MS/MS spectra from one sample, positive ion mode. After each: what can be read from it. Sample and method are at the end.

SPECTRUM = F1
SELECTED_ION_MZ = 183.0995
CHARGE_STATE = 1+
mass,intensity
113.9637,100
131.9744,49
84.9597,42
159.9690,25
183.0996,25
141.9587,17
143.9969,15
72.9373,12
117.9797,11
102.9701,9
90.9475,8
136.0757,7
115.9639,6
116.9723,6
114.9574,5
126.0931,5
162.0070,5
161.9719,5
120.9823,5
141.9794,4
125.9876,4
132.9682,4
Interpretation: Reads as inorganic or metal-containing ion. Elutes at 0.8 min.

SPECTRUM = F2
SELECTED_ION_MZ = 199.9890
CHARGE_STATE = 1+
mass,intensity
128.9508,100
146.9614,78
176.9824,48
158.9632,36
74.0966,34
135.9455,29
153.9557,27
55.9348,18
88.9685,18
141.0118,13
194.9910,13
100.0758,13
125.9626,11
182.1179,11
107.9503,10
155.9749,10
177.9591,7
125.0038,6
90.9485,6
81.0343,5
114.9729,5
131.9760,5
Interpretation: Reads as inorganic or metal-containing ion. Elutes at 0.8 min.

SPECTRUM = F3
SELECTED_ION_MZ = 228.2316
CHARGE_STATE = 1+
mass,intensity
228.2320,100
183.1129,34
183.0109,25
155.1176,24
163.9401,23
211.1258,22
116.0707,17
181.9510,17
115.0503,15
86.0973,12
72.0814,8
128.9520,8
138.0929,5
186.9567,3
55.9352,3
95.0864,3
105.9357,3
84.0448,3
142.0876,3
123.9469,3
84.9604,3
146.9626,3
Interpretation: Ion formula probably C14H30NO+. This scan alone may not settle the call. Some main peaks are unassigned, so the spectrum may be mixed. Elutes at 0.9 min.

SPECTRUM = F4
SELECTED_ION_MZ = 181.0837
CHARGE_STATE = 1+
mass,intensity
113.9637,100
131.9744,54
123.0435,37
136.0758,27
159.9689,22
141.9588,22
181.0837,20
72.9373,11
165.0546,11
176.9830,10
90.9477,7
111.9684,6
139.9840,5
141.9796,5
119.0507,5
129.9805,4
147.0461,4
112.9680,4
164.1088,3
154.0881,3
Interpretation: Reads as inorganic or metal-containing ion. Elutes at 0.9 min.

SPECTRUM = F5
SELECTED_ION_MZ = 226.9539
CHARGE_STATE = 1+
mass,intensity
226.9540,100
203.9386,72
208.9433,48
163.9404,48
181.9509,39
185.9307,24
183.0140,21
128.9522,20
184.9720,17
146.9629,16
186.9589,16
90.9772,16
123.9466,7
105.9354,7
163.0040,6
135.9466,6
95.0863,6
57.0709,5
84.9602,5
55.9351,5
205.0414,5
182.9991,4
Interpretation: Reads as inorganic or metal-containing ion. Elutes at 0.9 min.

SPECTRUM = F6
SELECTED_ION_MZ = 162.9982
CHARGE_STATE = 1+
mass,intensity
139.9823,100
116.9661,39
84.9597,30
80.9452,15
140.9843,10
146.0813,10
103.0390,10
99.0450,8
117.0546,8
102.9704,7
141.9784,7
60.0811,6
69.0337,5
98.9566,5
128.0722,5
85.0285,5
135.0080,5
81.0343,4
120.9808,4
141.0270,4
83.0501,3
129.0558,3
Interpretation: Reads as inorganic or metal-containing ion. This scan alone may not settle the call. Elutes at 0.9 min.

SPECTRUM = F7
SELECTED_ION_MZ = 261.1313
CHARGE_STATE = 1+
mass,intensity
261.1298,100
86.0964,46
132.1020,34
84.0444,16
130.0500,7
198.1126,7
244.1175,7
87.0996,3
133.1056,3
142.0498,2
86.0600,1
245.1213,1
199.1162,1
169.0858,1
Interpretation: Small ions: 132.1020 C6H14NO2+, 86.0964 C5H12N+, 84.0444 C4H6NO+. Possible markers: 86.0964 (leucine or isoleucine immonium), 84.0444 (glutamate or glutamine fragment). No formula scored well. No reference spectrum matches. Elutes at 0.9 min.

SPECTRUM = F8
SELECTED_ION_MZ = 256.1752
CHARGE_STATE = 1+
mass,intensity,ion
89.0597,100,C4H9O2+ (piece *CCOCCO)
239.1486,67,C10H23O6+ (NH3 lost)
133.0860,63,C6H13O3+ (piece *CCOCCOCCO)
234.9512,17,
240.1521,9,
177.1123,8,C8H17O4+ (piece *CCOCCOCCOCCO)
151.0965,6,C6H15O4+ (piece *OCCOCCOCCO)
90.0639,5,
134.0897,5,
104.1081,4,
195.1255,4,
107.0713,3,
239.1259,3,
57.0707,3,
71.0864,3,
214.9250,3,
Interpretation: [M+NH4]+ of C10H22O6, probably pentaethylene glycol, OCCOCCOCCOCCOCCO. Likely class: Organooxygen compounds. Elutes at 0.9 min.
Structure candidates for C10H22O6 [M+NH4]+, most likely first: pentaethylene glycol, OCCOCCOCCOCCOCCO 0.89; other 0.11

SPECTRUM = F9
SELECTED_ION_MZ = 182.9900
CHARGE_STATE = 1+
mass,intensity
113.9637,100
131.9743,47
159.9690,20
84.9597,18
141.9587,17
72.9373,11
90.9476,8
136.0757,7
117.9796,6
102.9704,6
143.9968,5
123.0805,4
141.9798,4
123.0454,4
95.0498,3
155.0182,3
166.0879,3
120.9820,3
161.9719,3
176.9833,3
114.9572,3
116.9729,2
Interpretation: Reads as inorganic or metal-containing ion. Elutes at 0.9 min.

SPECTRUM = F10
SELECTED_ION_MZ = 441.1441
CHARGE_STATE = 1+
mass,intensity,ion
441.1440,100,C18H25N4O7S+ (precursor)
204.0437,80,
124.0870,46,C6H10N3+ (piece *Nc1nc(C)cc(C)n1)
108.0443,44,C6H6NO+
94.0651,26,C6H8N+
156.0113,11,C6H6NO2S+
124.0394,11,C6H6NO2+
85.0284,10,C4H5O2+
254.1018,10,C12H16NO5+ (piece *c1ccc(NC2OC(CO)C(O)C(O)C2O)cc1)
279.0899,9,
92.0493,8,C6H6N+
118.0650,8,C8H8N+
318.0642,7,C12H16NO7S+ (piece *S(=O)(=O)c1ccc(NC2OC(CO)C(O)C(O)C2O)cc1)
238.1110,7,C9H20NO4S+
321.1010,7,
205.0497,7,
122.0606,6,C7H8NO+
97.0284,5,C5H5O2+
106.0652,5,C7H8N+
122.0725,5,
93.0574,5,
145.0498,5,
Interpretation: [M+H]+ of C18H24N4O7S, probably Cc1cc(C)nc(NS(=O)(=O)c2ccc(NC3OC(CO)C(O)C(O)C3O)cc2)n1. Likely class: Benzene and substituted derivatives. Elutes at 0.9 min.
Structure candidates for C18H24N4O7S [M+H]+, most likely first: Cc1cc(C)nc(NS(=O)(=O)c2ccc(NC3OC(CO)C(O)C(O)C3O)cc2)n1 0.72; other 0.28

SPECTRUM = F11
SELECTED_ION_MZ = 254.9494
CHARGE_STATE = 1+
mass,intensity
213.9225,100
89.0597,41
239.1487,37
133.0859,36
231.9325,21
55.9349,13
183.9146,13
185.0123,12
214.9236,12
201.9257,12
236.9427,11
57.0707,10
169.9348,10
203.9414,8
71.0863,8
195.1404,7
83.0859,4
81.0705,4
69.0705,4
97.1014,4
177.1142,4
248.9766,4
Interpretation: Reads as inorganic or metal-containing ion. Elutes at 0.9 min.

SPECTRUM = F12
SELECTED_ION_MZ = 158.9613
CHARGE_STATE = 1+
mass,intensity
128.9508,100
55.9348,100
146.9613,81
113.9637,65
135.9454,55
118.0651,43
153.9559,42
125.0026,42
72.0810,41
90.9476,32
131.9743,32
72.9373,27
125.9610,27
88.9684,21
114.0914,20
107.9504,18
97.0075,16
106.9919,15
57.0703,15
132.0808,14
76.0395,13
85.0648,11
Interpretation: Reads as inorganic or metal-containing ion. Elutes at 0.9 min.

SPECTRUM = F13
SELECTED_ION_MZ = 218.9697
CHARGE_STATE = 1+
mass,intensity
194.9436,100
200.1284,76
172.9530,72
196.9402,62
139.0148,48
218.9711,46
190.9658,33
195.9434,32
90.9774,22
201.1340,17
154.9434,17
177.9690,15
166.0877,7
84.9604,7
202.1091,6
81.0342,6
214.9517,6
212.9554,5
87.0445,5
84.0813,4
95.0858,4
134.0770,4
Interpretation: Reads as inorganic or metal-containing ion. Elutes at 0.9 min.

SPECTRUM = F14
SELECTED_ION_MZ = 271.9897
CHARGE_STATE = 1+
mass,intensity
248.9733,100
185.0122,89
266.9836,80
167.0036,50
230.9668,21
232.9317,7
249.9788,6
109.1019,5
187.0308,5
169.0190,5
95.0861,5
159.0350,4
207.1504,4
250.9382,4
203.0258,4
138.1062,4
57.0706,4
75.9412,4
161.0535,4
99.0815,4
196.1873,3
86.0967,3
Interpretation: Reads as metal adduct ion. Elutes at 0.9 min.

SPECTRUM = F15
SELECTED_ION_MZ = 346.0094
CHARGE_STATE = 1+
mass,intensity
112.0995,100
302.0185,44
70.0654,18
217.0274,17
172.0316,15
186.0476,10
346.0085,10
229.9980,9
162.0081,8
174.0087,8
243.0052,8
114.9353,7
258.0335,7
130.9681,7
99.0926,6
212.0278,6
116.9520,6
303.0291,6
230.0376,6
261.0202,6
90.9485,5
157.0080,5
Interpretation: Losses from the precursor: CO2 to 302.0185. Small ions: 99.0926 C5H11N2+, 70.0654 C4H8N+. Possible markers: 70.0654 (proline immonium). No formula scored well. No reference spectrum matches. Elutes at 1.0 min.

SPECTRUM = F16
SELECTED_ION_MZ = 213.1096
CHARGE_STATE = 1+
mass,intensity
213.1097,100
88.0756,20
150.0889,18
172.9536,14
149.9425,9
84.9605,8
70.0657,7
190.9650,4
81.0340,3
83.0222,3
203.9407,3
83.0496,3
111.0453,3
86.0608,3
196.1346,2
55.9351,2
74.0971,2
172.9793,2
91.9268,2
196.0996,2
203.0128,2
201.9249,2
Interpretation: Small ions: 88.0756 C4H10NO+, 70.0657 C4H8N+. Possible markers: 70.0657 (proline immonium). No formula scored well. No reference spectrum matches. Elutes at 1.0 min.

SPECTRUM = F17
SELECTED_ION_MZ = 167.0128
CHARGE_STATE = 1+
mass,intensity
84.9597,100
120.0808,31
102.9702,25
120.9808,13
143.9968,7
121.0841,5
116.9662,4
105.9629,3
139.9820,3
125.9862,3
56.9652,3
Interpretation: Likely calcium adduct ion: CaC5H7N2O2+. Elutes at 1.0 min.

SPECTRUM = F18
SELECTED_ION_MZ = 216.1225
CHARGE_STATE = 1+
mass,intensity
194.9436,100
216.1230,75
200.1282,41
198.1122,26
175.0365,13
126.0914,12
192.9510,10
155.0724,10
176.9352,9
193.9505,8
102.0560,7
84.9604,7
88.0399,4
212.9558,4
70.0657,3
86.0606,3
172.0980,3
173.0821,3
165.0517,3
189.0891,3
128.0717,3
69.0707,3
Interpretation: Ion formula probably C10H18NO4+. This scan alone may not settle the call. Elutes at 1.0 min.

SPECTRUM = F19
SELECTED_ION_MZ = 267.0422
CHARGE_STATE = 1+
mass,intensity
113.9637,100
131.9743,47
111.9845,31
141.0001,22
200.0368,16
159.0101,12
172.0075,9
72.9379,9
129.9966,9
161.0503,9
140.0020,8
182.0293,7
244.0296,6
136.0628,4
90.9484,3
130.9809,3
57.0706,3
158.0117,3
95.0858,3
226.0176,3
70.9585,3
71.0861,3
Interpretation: Likely iron adduct ion: FeC10H15N2O3+. Elutes at 1.0 min.

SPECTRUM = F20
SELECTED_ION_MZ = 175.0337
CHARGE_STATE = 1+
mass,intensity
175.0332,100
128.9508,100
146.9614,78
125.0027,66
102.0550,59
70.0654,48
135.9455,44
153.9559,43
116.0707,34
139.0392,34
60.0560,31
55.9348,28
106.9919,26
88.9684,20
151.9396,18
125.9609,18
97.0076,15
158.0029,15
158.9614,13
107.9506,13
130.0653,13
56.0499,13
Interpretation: No formula scored well. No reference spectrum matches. Elutes at 1.0 min.

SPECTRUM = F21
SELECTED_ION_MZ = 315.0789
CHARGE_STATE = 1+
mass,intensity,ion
315.0788,100,C10H16N2NaO8+ (precursor)
182.0426,8,C6H9NNaO4+
257.0780,5,C10H13N2O6+ (H3NaO2 lost)
299.1428,4,
87.0445,2,C4H7O2+
102.0920,2,C5H12NO+
174.0933,2,
215.1219,1,
281.1275,1,
254.8888,1,
133.8652,1,
286.1114,1,
72.0814,1,C4H10N+
Interpretation: [M+Na]+ of C10H16N2O8, probably EDTA, O=C(O)CN(CCN(CC(=O)O)CC(=O)O)CC(=O)O. Likely class: Carboxylic acids and derivatives. Elutes at 1.0 min.
Structure candidates for C10H16N2O8 [M+Na]+, most likely first: EDTA, O=C(O)CN(CCN(CC(=O)O)CC(=O)O)CC(=O)O 0.72; O=CC(O)N(CCN(CC(=O)O)CC(=O)O)CC(=O)O 0.04; C=COON(CCN(CC(=O)O)CC(=O)O)OOC=C 0.04; other 0.20

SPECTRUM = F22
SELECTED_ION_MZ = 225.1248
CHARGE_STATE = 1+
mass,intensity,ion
161.1073,100,C10H13N2+ (CH2O2 + H2O lost)
134.0964,77,C9H12N+ (C2H5NO3 lost)
203.9384,24,
184.9697,24,
208.9436,22,
197.1286,22,C10H17N2O2+ (CO lost)
113.9637,19,
84.0809,15,C5H10N+
162.1108,12,
135.0998,12,
225.1276,11,
185.9304,9,
131.9759,9,
179.1208,8,
130.0878,8,
151.0402,6,
158.0825,6,
141.0014,3,
174.9861,3,
84.9605,3,
81.0704,2,
57.0706,2,
Interpretation: Ion formula probably C11H17N2O3+. This spectrum alone may not be enough to confirm it. Elutes at 1.0 min.
Structure candidates for C11H16N2O3 [M+H]+, most likely first: 2-amino-6-(2-formylpyrrol-1-yl)hexanoic acid, NC(CCCCn1cccc1C=O)C(=O)O 0.24; O=CNC(CCCCn1cccc1)C(=O)O (in silico) 0.03; other 0.73

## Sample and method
Source: Homo sapiens
Mass spectrometer: Q Exactive
Preparation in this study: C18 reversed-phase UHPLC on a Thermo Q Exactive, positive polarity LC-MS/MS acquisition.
Material: blood plasma
Method: C18 RP-UHPLC, positive mode, Q Exactive
Data set: ONR HumanStudy
Keywords: Sleep
